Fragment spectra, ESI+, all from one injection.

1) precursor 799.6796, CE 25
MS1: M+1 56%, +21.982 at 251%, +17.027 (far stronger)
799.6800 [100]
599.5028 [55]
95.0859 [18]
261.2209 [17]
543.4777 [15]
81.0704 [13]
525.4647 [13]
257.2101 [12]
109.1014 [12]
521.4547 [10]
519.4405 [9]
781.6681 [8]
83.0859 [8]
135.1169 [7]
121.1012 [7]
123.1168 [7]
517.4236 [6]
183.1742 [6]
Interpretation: C51H91O6+; most likely C51H90O6 as [M+H]+. No structure assigned. Confidence 0.87. tR 15.3 min.
Annotated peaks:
- m/z 81.0704 C6H9+
- m/z 83.0859 C6H11+
- m/z 95.0859 C7H11+
- m/z 109.1014 C8H13+
- m/z 121.1012 C9H13+
- m/z 123.1168 C9H15+
- m/z 135.1169 C10H15+
- m/z 183.1742 C12H23O+
- m/z 261.2209 C18H29O+
- m/z 519.4405 C33H59O4+
- m/z 543.4777 C36H63O3+
- m/z 599.5028 C39H67O4+
- m/z 799.6800 C51H91O6+ (precursor)

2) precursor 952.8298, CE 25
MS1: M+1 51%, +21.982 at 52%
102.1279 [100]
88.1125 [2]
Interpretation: Best ion formula, uncertain: C61H110NO6+. Confidence 0.69. tR 15.6 min.

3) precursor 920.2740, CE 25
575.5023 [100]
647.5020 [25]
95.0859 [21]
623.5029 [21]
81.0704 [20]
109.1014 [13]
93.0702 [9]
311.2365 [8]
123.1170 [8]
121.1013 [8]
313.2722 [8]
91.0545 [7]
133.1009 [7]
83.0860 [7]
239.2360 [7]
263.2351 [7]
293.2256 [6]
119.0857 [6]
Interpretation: Fragments with one fitting formula: 133.1009 C10H13+, 123.1170 C9H15+, 121.1013 C9H13+, 119.0857 C9H11+, 109.1014 C8H13+, 95.0859 C7H11+, 93.0702 C7H9+, 91.0545 C7H7+, 83.0860 C6H11+, 81.0704 C6H9+. Formula: undetermined. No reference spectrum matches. The spectrum may be mixed. tR 16.0 min.

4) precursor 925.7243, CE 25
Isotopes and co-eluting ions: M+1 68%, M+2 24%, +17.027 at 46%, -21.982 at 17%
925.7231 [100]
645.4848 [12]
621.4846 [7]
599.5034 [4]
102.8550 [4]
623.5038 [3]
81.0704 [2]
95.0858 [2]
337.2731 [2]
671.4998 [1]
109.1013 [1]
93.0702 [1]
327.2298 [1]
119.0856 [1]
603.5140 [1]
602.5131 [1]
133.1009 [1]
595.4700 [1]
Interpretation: Best ion formula, uncertain: C59H98NaO6+. tR 15.7 min.
Annotated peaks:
- m/z 81.0704 C6H9+
- m/z 93.0702 C7H9+
- m/z 95.0858 C7H11+
- m/z 109.1013 C8H13+
- m/z 119.0856 C9H11+
- m/z 133.1009 C10H13+
- m/z 327.2298 C20H32NaO2+
- m/z 595.4700 C37H64NaO4+
- m/z 621.4846 C39H66NaO4+
- m/z 645.4848 C41H66NaO4+
- m/z 671.4998 C43H68NaO4+
- m/z 925.7231 C59H98NaO6+ (precursor)

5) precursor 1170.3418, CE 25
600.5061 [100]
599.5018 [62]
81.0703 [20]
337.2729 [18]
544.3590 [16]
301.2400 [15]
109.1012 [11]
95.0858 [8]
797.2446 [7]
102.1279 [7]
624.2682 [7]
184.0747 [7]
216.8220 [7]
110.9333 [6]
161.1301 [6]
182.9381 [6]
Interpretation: Fragments with one fitting formula: 109.1012 C8H13+, 102.1279 C6H16N+, 95.0858 C7H11+, 81.0703 C6H9+. Formula: undetermined. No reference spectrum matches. tR 15.2 min.

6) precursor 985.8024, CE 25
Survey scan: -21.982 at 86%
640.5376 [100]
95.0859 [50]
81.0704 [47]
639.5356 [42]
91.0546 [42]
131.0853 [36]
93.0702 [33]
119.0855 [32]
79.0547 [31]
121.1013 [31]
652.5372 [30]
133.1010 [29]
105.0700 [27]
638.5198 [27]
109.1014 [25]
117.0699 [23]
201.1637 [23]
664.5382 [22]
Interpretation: Fragments with one fitting formula: 133.1010 C10H13+, 131.0853 C10H11+, 121.1013 C9H13+, 119.0855 C9H11+, 117.0699 C9H9+, 109.1014 C8H13+, 105.0700 C8H9+, 95.0859 C7H11+, 93.0702 C7H9+, 91.0546 C7H7+, 81.0704 C6H9+, 79.0547 C6H7+. Formula: undetermined. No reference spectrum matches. tR 16.1 min.

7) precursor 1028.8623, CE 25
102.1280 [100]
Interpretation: Best ion formula, uncertain: C67H114NO6+. This scan alone may not settle the call. Confidence 0.77. tR 15.7 min.

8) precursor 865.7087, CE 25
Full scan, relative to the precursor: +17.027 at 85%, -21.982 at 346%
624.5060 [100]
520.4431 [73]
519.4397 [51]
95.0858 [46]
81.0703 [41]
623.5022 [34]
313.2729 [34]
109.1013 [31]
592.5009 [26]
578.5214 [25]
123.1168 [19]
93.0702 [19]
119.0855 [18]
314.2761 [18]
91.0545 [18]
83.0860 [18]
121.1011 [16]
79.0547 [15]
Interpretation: The ion is C55H94NO6+. Likely class: Glycerolipids. The selected precursor is its M+1 isotope peak. Confidence 0.96. tR 15.3 min.

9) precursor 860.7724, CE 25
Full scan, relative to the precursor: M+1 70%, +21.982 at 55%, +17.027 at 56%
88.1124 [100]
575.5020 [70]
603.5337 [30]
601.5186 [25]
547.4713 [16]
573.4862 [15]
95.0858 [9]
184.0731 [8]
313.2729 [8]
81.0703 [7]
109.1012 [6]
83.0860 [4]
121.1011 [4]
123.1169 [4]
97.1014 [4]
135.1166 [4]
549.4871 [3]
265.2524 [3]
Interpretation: Best ion formula, uncertain: C54H102NO6+. This scan alone may not settle the call. Confidence 0.89. tR 15.3 min.
Annotated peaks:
- m/z 81.0703 C6H9+
- m/z 83.0860 C6H11+
- m/z 95.0858 C7H11+
- m/z 97.1014 C7H13+
- m/z 109.1012 C8H13+
- m/z 121.1011 C9H13+
- m/z 123.1169 C9H15+
- m/z 313.2729 C19H37O3+
- m/z 547.4713 C35H63O4+
- m/z 573.4862 C37H65O4+
- m/z 575.5020 C37H67O4+
- m/z 601.5186 C39H69O4+
- m/z 603.5337 C39H71O4+

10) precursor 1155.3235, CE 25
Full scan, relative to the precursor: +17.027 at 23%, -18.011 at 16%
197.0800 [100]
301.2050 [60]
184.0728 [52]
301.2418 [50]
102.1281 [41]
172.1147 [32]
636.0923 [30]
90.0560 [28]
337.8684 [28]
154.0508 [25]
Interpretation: Fragments with one fitting formula: 154.0508 C7H8NO3+, 102.1281 C6H16N+. Formula: undetermined. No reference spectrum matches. tR 15.3 min.

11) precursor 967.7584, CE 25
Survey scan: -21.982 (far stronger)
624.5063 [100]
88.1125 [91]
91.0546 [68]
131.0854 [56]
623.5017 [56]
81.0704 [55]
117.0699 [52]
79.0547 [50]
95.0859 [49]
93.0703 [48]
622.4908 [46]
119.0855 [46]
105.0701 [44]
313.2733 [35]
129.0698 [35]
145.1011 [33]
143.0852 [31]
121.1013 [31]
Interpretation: The ion is C63H100NO6+. Likely class: Glycerolipids. The selected precursor is its M+1 isotope peak. Confidence 0.93. tR 15.5 min.

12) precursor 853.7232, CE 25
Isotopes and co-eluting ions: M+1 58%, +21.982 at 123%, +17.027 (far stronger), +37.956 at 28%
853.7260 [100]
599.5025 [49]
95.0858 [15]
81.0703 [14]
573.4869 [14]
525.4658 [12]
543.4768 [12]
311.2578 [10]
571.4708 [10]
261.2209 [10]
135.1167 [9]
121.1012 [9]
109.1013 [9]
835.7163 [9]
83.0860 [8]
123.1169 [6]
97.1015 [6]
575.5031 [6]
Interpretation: C55H97O6+; most likely C55H96O6 as [M+H]+. No structure assigned. Confidence 0.85. tR 15.8 min.
Annotated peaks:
- m/z 81.0703 C6H9+
- m/z 83.0860 C6H11+
- m/z 95.0858 C7H11+
- m/z 97.1015 C7H13+
- m/z 109.1013 C8H13+
- m/z 121.1012 C9H13+
- m/z 123.1169 C9H15+
- m/z 135.1167 C10H15+
- m/z 261.2209 C18H29O+
- m/z 311.2578 C19H35O3+
- m/z 525.4658 C36H61O2+
- m/z 543.4768 C36H63O3+
- m/z 571.4708 C37H63O4+
- m/z 573.4869 C37H65O4+
- m/z 575.5031 C37H67O4+
- m/z 599.5025 C39H67O4+
- m/z 835.7163 C55H95O5+ (H2O lost)
- m/z 853.7260 C55H97O6+ (precursor)

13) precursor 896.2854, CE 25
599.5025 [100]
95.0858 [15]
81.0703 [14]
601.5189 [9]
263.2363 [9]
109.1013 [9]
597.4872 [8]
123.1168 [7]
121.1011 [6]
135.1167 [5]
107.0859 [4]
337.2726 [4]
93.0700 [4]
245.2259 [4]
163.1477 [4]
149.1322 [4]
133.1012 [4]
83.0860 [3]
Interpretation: Fragments with one fitting formula: 123.1168 C9H15+, 121.1011 C9H13+, 109.1013 C8H13+, 95.0858 C7H11+, 81.0703 C6H9+. Formula: undetermined. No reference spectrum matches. The spectrum may be mixed. tR 15.9 min.

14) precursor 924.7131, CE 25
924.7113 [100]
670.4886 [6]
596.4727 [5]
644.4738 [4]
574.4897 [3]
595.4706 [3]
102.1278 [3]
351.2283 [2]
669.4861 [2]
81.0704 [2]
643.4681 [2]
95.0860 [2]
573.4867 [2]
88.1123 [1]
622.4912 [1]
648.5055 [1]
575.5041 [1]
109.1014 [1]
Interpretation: The ion is C59H96NaO6+. The selected precursor is its M+1 isotope peak. The spectrum may be mixed. tR 15.5 min.

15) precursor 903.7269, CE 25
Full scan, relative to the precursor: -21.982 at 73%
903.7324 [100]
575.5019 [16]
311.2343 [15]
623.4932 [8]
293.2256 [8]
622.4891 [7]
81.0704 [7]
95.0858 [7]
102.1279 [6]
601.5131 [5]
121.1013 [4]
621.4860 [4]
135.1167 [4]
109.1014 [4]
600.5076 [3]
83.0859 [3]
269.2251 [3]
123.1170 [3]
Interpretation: Best ion formula, uncertain: C57H98NaO6+. The selected precursor is its M+2 isotope peak. Confidence 0.56. tR 15.9 min.

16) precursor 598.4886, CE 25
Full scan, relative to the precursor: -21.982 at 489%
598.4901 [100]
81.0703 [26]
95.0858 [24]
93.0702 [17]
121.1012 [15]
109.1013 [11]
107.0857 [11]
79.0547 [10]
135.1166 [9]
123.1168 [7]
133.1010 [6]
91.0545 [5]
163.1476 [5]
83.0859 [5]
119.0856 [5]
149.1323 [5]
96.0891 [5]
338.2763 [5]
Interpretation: Fragments with one fitting formula: 149.1323 C11H17+, 135.1166 C10H15+, 133.1010 C10H13+, 123.1168 C9H15+, 121.1012 C9H13+, 119.0856 C9H11+, 109.1013 C8H13+, 107.0857 C8H11+, 95.0858 C7H11+, 93.0702 C7H9+, 91.0545 C7H7+, 83.0859 C6H11+, 81.0703 C6H9+, 79.0547 C6H7+. Formula: undetermined. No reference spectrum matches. tR 16.0 min.

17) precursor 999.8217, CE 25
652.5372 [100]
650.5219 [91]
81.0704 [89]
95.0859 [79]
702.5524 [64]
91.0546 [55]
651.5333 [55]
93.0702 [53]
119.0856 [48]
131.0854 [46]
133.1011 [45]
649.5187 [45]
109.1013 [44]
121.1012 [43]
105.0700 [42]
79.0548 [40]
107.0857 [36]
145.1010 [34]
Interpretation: The ion is C65H108NO6+. Likely class: Glycerolipids. The selected precursor is its M+1 isotope peak. Confidence 0.92. tR 15.9 min.

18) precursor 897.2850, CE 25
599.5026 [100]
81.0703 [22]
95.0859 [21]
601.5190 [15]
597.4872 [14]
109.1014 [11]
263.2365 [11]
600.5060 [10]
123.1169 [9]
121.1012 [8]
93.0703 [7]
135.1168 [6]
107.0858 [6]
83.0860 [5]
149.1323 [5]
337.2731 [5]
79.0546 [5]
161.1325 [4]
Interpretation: Fragments with one fitting formula: 135.1168 C10H15+, 123.1169 C9H15+, 121.1012 C9H13+, 109.1014 C8H13+, 107.0858 C8H11+, 95.0859 C7H11+, 93.0703 C7H9+, 83.0860 C6H11+, 81.0703 C6H9+. Formula: undetermined. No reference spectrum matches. The spectrum may be mixed. tR 15.9 min.

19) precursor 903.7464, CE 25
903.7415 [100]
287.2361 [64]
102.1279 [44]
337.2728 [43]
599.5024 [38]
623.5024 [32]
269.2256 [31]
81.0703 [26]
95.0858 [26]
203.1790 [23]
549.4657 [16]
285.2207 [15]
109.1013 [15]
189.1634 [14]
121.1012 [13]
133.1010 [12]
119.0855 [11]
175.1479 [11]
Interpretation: Best ion formula, uncertain: C59H99O6+. Likely class: Glycerolipids. Confidence 0.86. The spectrum may be mixed. tR 15.7 min.
Annotated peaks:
- m/z 81.0703 C6H9+
- m/z 95.0858 C7H11+
- m/z 109.1013 C8H13+
- m/z 119.0855 C9H11+
- m/z 121.1012 C9H13+
- m/z 133.1010 C10H13+
- m/z 175.1479 C13H19+
- m/z 189.1634 C14H21+
- m/z 203.1790 C15H23+
- m/z 269.2256 C20H29+
- m/z 285.2207 C20H29O+
- m/z 337.2728 C21H37O3+
- m/z 549.4657 C38H61O2+
- m/z 599.5024 C39H67O4+
- m/z 623.5024 C41H67O4+
- m/z 903.7415 C59H99O6+ (precursor)

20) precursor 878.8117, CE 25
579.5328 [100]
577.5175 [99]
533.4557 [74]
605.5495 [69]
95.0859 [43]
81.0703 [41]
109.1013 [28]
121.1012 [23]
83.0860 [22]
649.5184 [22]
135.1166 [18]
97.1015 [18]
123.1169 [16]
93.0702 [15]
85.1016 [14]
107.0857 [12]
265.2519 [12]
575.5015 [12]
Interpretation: Best ion formula, uncertain: C55H108NO6+. Likely class: Glycerolipids. Confidence 0.76. The spectrum may be mixed. tR 15.3 min.
Annotated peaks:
- m/z 81.0703 C6H9+
- m/z 83.0860 C6H11+
- m/z 85.1016 C6H13+
- m/z 93.0702 C7H9+
- m/z 95.0859 C7H11+
- m/z 97.1015 C7H13+
- m/z 107.0857 C8H11+
- m/z 109.1013 C8H13+
- m/z 121.1012 C9H13+
- m/z 123.1169 C9H15+
- m/z 135.1166 C10H15+
- m/z 265.2519 C18H33O+
- m/z 577.5175 C37H69O4+
- m/z 605.5495 C39H73O4+

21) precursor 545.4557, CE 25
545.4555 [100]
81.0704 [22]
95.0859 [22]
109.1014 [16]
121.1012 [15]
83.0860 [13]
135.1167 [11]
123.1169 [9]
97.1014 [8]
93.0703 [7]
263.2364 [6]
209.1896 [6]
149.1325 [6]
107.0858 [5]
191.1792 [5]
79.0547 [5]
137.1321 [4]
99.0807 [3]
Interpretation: Best ion formula, uncertain: C35H61O4+. Confidence 0.70. tR 15.8 min.
Annotated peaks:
- m/z 79.0547 C6H7+
- m/z 81.0704 C6H9+
- m/z 83.0860 C6H11+
- m/z 93.0703 C7H9+
- m/z 95.0859 C7H11+
- m/z 97.1014 C7H13+
- m/z 99.0807 C6H11O+
- m/z 107.0858 C8H11+
- m/z 109.1014 C8H13+
- m/z 121.1012 C9H13+
- m/z 123.1169 C9H15+
- m/z 135.1167 C10H15+
- m/z 137.1321 C10H17+
- m/z 149.1325 C11H17+
- m/z 191.1792 C14H23+
- m/z 209.1896 C14H25O+
- m/z 263.2364 C18H31O+
- m/z 545.4555 C35H61O4+ (precursor)

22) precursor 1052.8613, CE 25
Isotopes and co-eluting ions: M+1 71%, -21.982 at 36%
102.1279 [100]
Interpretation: Best ion formula, uncertain: C69H114NO6+. This scan alone may not settle the call. Confidence 0.73. tR 15.6 min.

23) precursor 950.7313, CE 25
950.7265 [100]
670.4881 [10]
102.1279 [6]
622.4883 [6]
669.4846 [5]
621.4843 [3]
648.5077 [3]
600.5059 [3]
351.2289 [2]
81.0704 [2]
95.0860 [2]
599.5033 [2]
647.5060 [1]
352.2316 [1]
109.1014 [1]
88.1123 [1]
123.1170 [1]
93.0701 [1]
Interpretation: The ion is C61H98NaO6+. The selected precursor is its M+1 isotope peak. The spectrum may be mixed. tR 15.5 min.

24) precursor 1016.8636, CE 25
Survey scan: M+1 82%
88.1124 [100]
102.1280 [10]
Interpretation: Fragments with one fitting formula: 102.1280 C6H16N+, 88.1124 C5H14N+. Formula: undetermined. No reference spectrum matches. tR 15.7 min.

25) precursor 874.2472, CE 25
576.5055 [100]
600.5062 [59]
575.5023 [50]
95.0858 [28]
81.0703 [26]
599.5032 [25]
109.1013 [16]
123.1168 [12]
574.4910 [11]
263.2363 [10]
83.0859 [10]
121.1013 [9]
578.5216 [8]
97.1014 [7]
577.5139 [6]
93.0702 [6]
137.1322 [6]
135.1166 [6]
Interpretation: Fragments with one fitting formula: 137.1322 C10H17+, 135.1166 C10H15+, 123.1168 C9H15+, 121.1013 C9H13+, 109.1013 C8H13+, 97.1014 C7H13+, 95.0858 C7H11+, 93.0702 C7H9+, 83.0859 C6H11+, 81.0703 C6H9+. Formula: undetermined. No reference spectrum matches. The spectrum may be mixed. tR 16.3 min.

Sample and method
Instrument: Thermo Q Exactive Plus Orbitrap
Sample metadata: method: positive mode, reversed phase C18; run type: pooled QC; material: Liver; chromatography: Reversed phase; ACQUITY UPLC CSH C18 (100 x 2.1mm,1.7um)
Title: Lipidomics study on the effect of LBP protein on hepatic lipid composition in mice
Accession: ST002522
